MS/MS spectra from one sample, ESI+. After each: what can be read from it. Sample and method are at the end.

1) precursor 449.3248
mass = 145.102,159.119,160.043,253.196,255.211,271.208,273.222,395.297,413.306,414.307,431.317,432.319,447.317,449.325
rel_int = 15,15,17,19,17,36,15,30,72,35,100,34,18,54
ion = C11H13+,-,-,-,C19H27+ (loss of C8H18O5),C19H27O+ (loss of C8H18O4),C19H29O+ (loss of C8H16O4),C27H39O2+ (loss of 3 H2O),C27H41O3+ (loss of 2 H2O),-,C27H43O4+ (loss of H2O),-,-,C27H45O5+ precursor
Interpretation: Ion formula probably C27H45O5+. Observed at 5.0 min.

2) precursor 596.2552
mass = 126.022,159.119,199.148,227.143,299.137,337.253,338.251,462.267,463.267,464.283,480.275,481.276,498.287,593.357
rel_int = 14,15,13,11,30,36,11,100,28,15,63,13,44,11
ion = C2H8NO3S+,C9H19S+,C15H19+,C16H19O+,-,-,-,-,C23H43O7S+ (loss of C3H3NO3S),-,-,-,C26H44NO6S+ (loss of H2O4S),-
Interpretation: Tentatively 3-Sulfocholyltaurine, CC(CCC(=O)NCCS(=O)(=O)O)C1CCC2C3C(O)CC4CC(OS(=O)(=O)O)CCC4(C)C3CC(O)C12C or a related isomer (C26H45NO10S2, [M+H]+). Observed at 5.0 min.
Possible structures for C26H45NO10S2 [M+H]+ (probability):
- 3-Sulfocholyltaurine, CC(CCC(=O)NCCS(=O)(=O)O)C1CCC2C3C(O)CC4CC(OS(=O)(=O)O)CCC4(C)C3CC(O)C12C: 32%
- CC(CCC(=O)NCCS(=O)(=O)O)C1CCC2C3C(OS(=O)(=O)O)CC4CC(O)CCC4(C)C3CC(O)C12C: 7%
- CC(CCC(=O)NCCS(=O)(=O)O)C1CCC2C3C(OS(=O)(=O)O)C(O)C4CC(O)CCC4(C)C3CCC12C: 3%
- none of these: 58%

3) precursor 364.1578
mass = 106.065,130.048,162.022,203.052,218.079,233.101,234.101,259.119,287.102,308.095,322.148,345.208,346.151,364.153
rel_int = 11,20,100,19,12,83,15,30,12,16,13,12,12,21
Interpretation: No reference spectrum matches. No formula scored well. Precursor loses C2H2O to 322.148, C4H8 to 308.095. Observed at 5.0 min.

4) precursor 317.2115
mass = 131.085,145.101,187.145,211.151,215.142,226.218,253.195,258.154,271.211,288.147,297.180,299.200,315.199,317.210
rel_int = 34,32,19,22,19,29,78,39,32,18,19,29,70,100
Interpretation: Likely formula C20H28O3 ([M+H]+, ion C20H29O3+). Some main peaks are unassigned, so the spectrum may be mixed. Observed at 5.1 min.

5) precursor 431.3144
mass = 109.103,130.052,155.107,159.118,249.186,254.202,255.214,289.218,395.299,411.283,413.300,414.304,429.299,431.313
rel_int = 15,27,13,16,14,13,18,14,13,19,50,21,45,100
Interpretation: Ion formula probably C27H43O4+. Observed at 5.1 min.

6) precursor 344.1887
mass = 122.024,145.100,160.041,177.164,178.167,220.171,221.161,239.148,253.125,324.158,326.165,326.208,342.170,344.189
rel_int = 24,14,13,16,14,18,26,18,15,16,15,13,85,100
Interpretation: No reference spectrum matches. Formula candidates: C17H30NO4S+ (69% of fragment height). Precursor loses C3H9NO2 to 253.125. Observed at 5.1 min.

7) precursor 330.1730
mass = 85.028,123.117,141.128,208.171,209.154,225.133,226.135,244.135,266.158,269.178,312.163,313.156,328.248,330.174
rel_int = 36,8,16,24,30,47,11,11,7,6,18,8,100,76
ion = C4H5O2+,C9H15+,C9H17O+ (loss of C7H11NO3S),C13H22NO+ (loss of C3H6O3S),C13H21O2+ (loss of C3H7NO2S),-,-,-,C15H24NOS+ (loss of CH2O2 + H2O),-,C16H26NO3S+ (loss of H2O),-,-,C16H28NO4S+ precursor
Interpretation: Ion formula probably C16H28NO4S+. Observed at 5.1 min.

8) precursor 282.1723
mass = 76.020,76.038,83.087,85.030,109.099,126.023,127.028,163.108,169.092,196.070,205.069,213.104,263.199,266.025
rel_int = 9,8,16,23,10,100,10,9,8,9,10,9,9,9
ion = C2H6NS+,C2H6NO2+,-,C4H5O2+ (loss of C8H23NO2S),C8H13+ (loss of C4H15NO4S),C2H8NO3S+ (loss of C10H20O),-,-,-,-,-,-,-,-
Interpretation: Ion formula probably C12H28NO4S+. A better scan would help confirm this. Observed at 5.1 min.

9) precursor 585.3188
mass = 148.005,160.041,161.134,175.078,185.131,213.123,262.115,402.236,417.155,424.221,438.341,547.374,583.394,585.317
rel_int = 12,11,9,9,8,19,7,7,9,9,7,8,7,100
ion = -,-,C12H17+,C8H15O2S+,-,-,-,-,-,-,-,-,-,C27H50N2NaO8S+ precursor
Interpretation: Ion formula probably C27H50N2NaO8S+. This ion alone may not settle the call. Observed at 5.1 min.

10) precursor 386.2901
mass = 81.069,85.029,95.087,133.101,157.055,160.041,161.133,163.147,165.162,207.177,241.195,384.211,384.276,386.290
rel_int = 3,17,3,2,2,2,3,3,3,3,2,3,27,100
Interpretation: Ion formula probably C21H40NO5+. Observed at 5.1 min.

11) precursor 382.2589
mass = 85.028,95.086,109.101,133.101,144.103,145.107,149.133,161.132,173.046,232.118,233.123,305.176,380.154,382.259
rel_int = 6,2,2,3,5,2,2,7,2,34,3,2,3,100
ion = C4H5O2+,C7H11+,C8H13+,C10H13+,C7H14NO2+,-,C11H17+,C12H17+,C7H9O5+,C10H18NO5+ (loss of C11H18),-,C18H25O4+ (loss of C3H11NO),-,C21H36NO5+ precursor
Interpretation: Ion formula probably C21H36NO5+. A better scan would help confirm this. Observed at 5.2 min.

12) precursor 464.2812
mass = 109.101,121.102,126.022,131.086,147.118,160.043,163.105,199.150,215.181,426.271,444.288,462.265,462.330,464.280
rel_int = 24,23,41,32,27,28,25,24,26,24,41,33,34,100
ion = C8H13+,C9H13+,C2H8NO3S+,C10H11+,C11H15+,C6H10NO2S+,-,-,-,C23H40NO4S+ (loss of C3H2),-,-,-,C26H42NO4S+ precursor
Interpretation: Ion formula probably C26H42NO4S+. A better scan would help confirm this. Observed at 5.2 min.

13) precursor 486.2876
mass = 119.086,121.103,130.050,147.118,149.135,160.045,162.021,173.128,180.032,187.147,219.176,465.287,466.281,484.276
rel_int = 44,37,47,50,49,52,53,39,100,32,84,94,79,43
ion = C9H11+,-,-,C11H15+,-,-,C5H8NO3S+,-,C5H10NO4S+,C14H19+,-,-,-,-
Interpretation: Ion formula probably C25H44NO6S+. A better scan would help confirm this. Observed at 5.2 min.

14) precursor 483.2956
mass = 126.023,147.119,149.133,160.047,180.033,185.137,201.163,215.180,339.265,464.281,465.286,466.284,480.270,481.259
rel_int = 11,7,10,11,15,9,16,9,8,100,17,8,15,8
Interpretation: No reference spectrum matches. Formula candidates: C27H39N4O4+ (83% of fragment height). Small ions: 149.133 C11H17+. Observed at 5.3 min.

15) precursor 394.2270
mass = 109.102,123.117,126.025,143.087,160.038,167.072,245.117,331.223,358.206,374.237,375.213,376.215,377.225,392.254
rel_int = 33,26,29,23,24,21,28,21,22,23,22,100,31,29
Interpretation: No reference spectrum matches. No formula scored well. Precursor loses H2O to 376.215, 2 H2O to 358.206. Small ions: 123.117 C9H15+, 109.102 C8H13+. Observed at 5.3 min.

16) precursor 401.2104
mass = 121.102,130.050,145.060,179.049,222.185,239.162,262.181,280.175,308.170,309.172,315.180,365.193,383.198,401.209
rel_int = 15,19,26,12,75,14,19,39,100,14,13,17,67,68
ion = C9H13+,C5H8NO3+,C5H9N2O3+,-,C14H24NO+ (loss of C5H9NO4S),-,-,C16H26NOS+ (loss of C3H7NO4),C17H26NO2S+ (loss of C2H7NO3),-,-,-,C19H31N2O4S+ (loss of H2O),C19H33N2O5S+ precursor
Interpretation: Likely formula C19H32N2O5S ([M+H]+, ion C19H33N2O5S+). A better scan would help confirm this. Observed at 5.3 min.

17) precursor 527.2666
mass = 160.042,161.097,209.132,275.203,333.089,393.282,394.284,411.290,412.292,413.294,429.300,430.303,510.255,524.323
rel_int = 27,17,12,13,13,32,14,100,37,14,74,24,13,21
ion = -,C11H13O+,C16H17+,-,-,-,-,C24H43O3S+ (loss of C3O5),-,-,C27H41O4+ (loss of H2O4S),-,-,-
Interpretation: Ion formula probably C27H43O8S+. Observed at 5.3 min.

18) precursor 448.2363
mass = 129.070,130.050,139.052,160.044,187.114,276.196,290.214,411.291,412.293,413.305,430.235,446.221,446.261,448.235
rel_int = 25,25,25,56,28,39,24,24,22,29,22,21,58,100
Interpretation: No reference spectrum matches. No formula scored well. Observed at 5.3 min.

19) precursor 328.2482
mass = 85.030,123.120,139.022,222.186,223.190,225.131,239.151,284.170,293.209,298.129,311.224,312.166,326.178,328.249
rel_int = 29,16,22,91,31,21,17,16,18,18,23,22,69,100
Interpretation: Ion formula probably C18H34NO4+. Observed at 5.3 min.

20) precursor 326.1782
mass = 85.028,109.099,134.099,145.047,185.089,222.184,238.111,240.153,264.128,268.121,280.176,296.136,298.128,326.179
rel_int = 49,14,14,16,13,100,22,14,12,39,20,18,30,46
ion = C4H5O2+,C8H13+,C6H16NS+ (loss of C11H12O3),-,-,C14H24NO+ (loss of C3H4O2S),-,-,-,-,-,-,-,C17H28NO3S+ precursor
Interpretation: Ion formula probably C17H28NO3S+. This ion alone may not settle the call. Observed at 5.4 min.

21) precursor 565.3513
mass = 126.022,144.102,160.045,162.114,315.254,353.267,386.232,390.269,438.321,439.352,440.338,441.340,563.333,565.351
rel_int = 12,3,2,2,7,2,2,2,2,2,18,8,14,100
ion = C2H8NO3S+,C7H14NO2+,-,C7H16NO3+,C18H35O4+,-,C20H36NO4S+ (loss of C7H17NO4),C20H40NO4S+ (loss of C7H13NO4),-,C25H47N2O4+ (loss of C2H6O4S),C25H46NO5+ (loss of C2H7NO3S),-,-,C27H53N2O8S+ precursor
Interpretation: Likely formula C27H52N2O8S ([M+H]+, ion C27H53N2O8S+). A better scan would help confirm this. Observed at 5.4 min.
Possible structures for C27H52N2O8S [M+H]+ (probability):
- C[N+](C)(C)CC(CC(=O)[O-])OC(=O)CCCCCCCCCCCCCCCCC(=O)NCCS(=O)(=O)O (in silico): 18%
- none of these: 82%

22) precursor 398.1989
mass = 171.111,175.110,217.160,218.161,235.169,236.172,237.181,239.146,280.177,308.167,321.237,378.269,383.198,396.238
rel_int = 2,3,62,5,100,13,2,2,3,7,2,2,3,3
ion = -,-,-,-,C15H23O2+ (loss of C5H9NO3S),-,-,-,-,-,-,-,-,-
Interpretation: Ion formula probably C20H32NO5S+. Observed at 5.4 min.

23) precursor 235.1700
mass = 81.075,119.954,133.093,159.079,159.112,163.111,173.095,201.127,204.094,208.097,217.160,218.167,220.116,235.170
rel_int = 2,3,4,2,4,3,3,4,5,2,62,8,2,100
ion = -,-,-,-,-,C11H15O+ (loss of C4H8O),C12H13O+ (loss of C3H10O),C14H17O+ (loss of CH6O),-,-,C15H21O+ (loss of H2O),-,-,C15H23O2+ precursor
Interpretation: Likely formula C15H22O2 ([M+H]+, ion C15H23O2+). Observed at 5.4 min.
Possible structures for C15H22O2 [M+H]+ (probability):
- CC1=CCC23OC4OC(CCC2(C)C)C3(C)C14: 13%
- Coprinol, Cc1c(O)c2c(c(C)c1CCO)CC(C)(C)C2: 6%
- none of these: 81%

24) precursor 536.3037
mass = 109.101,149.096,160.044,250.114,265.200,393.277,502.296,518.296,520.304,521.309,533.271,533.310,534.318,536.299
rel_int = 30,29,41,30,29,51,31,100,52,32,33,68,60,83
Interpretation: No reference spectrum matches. No formula scored well. Precursor loses H2O to 518.296. Small ions: 109.101 C8H13+. Observed at 5.4 min.

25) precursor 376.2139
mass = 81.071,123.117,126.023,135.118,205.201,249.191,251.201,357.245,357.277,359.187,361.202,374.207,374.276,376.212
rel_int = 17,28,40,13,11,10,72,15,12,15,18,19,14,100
ion = C6H9+,C9H15+,C2H8NO3S+,C10H15+,-,-,C16H27O2+ (loss of C2H7NO3S),-,-,C18H31O5S+ (loss of NH3),-,-,-,C18H34NO5S+ precursor
Interpretation: Ion formula probably C18H34NO5S+. A better scan would help confirm this. Observed at 5.4 min.

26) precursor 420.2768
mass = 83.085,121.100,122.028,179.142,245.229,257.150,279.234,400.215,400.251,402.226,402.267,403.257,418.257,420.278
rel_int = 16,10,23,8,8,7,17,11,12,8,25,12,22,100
ion = C6H11+,C9H13+,C3H8NO2S+,C12H19O+,-,-,C18H31O2+ (loss of C3H11NO3S),-,-,-,C21H40NO4S+ (loss of H2O),-,-,C21H42NO5S+ precursor
Interpretation: Likely formula C21H41NO5S ([M+H]+, ion C21H42NO5S+). Observed at 5.5 min.

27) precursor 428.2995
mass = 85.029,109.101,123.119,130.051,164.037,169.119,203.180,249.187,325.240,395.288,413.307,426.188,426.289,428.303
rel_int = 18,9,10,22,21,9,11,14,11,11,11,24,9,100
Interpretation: Ion formula probably C23H42NO6+. A better scan would help confirm this. Observed at 5.5 min.

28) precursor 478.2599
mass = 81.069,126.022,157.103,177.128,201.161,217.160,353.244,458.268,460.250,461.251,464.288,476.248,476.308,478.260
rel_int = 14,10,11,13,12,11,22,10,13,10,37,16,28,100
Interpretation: Ion formula probably C26H40NO5S+. A better scan would help confirm this. Observed at 5.5 min.

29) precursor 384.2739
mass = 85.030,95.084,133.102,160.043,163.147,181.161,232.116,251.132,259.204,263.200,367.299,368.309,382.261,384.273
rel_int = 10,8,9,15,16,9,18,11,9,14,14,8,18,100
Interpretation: Ion formula probably C21H38NO5+. Observed at 5.6 min.

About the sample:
Source: Mus musculus
MS platform: maXis
Preparation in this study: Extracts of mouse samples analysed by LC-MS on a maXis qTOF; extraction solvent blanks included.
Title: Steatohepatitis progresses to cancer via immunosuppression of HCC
Keywords: HCC, NAFLD, NASH
